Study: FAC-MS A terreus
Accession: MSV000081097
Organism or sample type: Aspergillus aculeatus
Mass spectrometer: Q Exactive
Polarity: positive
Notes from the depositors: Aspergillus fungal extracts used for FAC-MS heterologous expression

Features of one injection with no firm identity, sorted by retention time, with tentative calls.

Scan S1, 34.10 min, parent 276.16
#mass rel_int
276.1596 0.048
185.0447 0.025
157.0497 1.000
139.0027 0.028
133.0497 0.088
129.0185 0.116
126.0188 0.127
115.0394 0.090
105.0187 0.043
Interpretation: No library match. No confident formula. By mass alone: 126.0188 C5H4NO3+, 115.0394 C5H7O3+.

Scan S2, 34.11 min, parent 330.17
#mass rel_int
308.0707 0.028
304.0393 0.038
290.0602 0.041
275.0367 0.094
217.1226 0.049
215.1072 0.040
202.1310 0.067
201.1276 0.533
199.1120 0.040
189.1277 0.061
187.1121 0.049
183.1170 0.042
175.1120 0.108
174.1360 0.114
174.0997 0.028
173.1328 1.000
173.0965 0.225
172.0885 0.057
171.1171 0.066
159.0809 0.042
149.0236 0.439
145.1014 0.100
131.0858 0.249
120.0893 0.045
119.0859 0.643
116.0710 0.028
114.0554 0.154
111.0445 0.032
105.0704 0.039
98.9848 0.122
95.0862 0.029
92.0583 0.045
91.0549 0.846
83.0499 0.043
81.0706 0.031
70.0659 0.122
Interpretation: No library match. No confident formula. By mass alone: 171.1171 C13H15+, 145.1014 C11H13+, 131.0858 C10H11+, 119.0859 C9H11+, 114.0554 C5H8NO2+, 91.0549 C7H7+, 70.0659 C4H8N+.

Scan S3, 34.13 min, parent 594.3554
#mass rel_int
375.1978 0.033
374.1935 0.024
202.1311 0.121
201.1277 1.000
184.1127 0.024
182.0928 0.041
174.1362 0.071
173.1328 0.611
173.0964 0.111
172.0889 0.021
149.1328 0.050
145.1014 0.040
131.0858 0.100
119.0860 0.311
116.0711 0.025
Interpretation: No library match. No confident formula. By mass alone: 149.1328 C11H17+, 131.0858 C10H11+, 119.0860 C9H11+.

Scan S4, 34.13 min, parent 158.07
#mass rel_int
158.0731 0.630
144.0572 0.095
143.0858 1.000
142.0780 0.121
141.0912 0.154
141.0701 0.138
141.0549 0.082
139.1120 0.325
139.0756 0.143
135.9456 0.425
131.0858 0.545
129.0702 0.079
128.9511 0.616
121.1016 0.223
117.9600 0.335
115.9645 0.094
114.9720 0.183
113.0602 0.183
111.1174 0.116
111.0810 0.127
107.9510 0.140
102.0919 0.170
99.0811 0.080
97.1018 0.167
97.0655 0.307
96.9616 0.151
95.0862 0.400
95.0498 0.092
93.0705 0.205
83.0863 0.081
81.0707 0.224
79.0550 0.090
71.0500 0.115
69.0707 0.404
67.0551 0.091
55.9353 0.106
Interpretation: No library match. No confident formula. By mass alone: 113.0602 C6H9O2+, 97.0655 C6H9O+, 95.0862 C7H11+, 95.0498 C6H7O+, 93.0705 C7H9+, 81.0707 C6H9+, 79.0550 C6H7+, 67.0551 C5H7+.

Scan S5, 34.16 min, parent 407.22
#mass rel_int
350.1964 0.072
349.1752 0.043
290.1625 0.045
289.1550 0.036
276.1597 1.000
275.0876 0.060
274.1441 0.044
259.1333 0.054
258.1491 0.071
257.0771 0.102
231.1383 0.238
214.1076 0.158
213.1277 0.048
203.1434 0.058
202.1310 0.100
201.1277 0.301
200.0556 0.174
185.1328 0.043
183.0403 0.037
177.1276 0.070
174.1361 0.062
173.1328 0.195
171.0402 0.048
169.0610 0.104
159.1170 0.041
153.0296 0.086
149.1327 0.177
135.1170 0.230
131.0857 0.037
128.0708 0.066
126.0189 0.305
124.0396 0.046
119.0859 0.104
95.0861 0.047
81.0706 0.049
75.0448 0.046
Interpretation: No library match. No confident formula. By mass alone: 169.0610 C7H9N2O3+, 153.0296 C6H5N2O3+, 149.1327 C11H17+, 126.0189 C5H4NO3+, 119.0859 C9H11+.

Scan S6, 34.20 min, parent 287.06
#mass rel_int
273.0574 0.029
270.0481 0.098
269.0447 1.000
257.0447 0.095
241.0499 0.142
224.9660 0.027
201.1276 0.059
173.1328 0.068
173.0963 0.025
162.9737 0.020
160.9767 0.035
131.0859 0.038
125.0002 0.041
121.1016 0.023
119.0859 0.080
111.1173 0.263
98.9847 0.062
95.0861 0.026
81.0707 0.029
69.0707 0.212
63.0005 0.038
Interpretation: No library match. No confident formula. By mass alone: 119.0859 C9H11+, 69.0707 C5H9+.

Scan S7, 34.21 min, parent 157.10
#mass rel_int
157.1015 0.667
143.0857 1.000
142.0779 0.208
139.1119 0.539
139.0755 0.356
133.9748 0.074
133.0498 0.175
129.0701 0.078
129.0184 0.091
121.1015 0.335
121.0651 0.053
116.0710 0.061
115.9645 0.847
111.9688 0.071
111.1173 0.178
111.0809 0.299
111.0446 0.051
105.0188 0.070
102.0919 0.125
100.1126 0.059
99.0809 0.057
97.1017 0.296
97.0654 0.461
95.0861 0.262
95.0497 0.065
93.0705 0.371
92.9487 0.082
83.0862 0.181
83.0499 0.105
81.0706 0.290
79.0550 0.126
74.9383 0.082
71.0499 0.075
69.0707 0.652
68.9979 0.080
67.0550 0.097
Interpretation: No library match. No confident formula. By mass alone: 143.0857 C11H11+, 129.0701 C10H9+, 121.1015 C9H13+, 95.0861 C7H11+, 93.0705 C7H9+, 83.0862 C6H11+, 81.0706 C6H9+, 79.0550 C6H7+, 69.0707 C5H9+, 67.0550 C5H7+.

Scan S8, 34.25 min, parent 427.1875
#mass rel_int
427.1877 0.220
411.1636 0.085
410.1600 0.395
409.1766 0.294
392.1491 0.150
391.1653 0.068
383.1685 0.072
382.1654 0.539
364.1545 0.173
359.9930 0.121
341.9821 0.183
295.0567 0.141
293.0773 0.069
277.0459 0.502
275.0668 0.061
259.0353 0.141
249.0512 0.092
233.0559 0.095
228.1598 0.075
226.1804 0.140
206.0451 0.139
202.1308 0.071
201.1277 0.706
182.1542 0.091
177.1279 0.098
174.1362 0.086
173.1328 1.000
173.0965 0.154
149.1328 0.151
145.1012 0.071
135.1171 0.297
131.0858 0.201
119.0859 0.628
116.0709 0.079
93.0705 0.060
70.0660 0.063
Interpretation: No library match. No confident formula. By mass alone: 149.1328 C11H17+, 145.1012 C11H13+, 131.0858 C10H11+, 119.0859 C9H11+, 116.0709 C5H10NO2+, 93.0705 C7H9+, 70.0660 C4H8N+.

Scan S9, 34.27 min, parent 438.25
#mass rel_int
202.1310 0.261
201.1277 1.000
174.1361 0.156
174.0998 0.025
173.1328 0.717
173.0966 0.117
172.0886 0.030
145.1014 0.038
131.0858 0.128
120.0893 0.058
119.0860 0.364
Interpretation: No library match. No confident formula. By mass alone: 131.0858 C10H11+, 119.0860 C9H11+.

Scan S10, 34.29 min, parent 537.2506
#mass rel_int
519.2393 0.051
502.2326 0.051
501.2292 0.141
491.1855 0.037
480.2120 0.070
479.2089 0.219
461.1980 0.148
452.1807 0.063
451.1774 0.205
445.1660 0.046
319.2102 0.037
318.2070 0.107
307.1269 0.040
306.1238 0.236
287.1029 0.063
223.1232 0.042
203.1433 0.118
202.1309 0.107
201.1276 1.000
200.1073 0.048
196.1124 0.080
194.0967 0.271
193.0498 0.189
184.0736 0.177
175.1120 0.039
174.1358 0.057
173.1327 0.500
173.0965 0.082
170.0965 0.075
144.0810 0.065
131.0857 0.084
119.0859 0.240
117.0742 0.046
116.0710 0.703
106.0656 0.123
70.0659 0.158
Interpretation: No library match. No confident formula. By mass alone: 170.0965 C12H12N+, 144.0810 C10H10N+, 131.0857 C10H11+, 119.0859 C9H11+, 116.0710 C5H10NO2+, 106.0656 C7H8N+, 70.0659 C4H8N+.

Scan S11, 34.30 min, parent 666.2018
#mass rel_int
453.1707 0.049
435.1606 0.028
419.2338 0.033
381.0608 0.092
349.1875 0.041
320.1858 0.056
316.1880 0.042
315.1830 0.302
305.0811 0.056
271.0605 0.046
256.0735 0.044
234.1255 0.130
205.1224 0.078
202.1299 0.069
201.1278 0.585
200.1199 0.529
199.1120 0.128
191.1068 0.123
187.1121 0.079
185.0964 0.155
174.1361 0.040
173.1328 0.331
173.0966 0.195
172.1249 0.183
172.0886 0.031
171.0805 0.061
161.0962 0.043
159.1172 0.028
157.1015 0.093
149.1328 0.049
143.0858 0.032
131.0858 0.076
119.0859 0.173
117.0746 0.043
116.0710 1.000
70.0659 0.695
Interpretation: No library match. No confident formula. By mass alone: 157.1015 C12H13+, 131.0858 C10H11+, 119.0859 C9H11+, 116.0710 C5H10NO2+, 70.0659 C4H8N+.

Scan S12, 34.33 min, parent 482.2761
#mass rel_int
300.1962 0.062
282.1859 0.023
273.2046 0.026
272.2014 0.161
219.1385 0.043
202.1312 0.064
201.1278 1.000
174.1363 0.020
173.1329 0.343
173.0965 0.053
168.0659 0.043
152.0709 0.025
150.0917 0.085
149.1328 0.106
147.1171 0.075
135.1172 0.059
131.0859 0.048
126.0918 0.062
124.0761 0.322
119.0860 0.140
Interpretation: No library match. No confident formula. By mass alone: 149.1328 C11H17+, 147.1171 C11H15+, 126.0918 C7H12NO+, 124.0761 C7H10NO+, 119.0860 C9H11+.

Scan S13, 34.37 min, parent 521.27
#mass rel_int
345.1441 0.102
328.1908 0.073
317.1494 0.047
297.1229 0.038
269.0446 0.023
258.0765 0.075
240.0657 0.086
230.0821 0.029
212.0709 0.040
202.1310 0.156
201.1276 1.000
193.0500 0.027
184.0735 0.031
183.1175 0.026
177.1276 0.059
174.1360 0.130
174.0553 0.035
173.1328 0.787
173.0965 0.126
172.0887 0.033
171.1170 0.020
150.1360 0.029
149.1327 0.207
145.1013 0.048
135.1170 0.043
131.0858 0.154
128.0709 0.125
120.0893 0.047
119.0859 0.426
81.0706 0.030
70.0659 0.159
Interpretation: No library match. No confident formula. By mass alone: 149.1327 C11H17+, 131.0858 C10H11+, 119.0859 C9H11+, 70.0659 C4H8N+.

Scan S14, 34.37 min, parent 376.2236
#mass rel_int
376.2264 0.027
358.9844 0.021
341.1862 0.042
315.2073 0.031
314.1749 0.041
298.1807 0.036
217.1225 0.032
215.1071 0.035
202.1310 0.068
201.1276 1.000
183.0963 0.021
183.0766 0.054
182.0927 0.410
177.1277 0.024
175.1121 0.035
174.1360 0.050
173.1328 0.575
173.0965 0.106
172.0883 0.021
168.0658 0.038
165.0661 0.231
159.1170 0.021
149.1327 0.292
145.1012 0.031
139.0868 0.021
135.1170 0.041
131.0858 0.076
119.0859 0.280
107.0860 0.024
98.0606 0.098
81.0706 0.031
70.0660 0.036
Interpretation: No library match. No confident formula. By mass alone: 149.1327 C11H17+, 131.0858 C10H11+, 119.0859 C9H11+, 98.0606 C5H8NO+.

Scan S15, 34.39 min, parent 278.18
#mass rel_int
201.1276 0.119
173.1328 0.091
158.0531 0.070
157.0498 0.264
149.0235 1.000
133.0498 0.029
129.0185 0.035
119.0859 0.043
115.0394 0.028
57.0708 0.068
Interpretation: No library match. No confident formula. By mass alone: 57.0708 C4H9+.
